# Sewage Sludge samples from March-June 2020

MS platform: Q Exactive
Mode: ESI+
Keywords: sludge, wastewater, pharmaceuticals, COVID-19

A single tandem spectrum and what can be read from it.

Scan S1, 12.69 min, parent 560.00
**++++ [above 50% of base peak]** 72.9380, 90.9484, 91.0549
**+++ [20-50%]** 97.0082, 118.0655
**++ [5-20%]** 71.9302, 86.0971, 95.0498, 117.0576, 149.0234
Reads as inorganic or metal-containing ion. This scan alone may not settle the call.
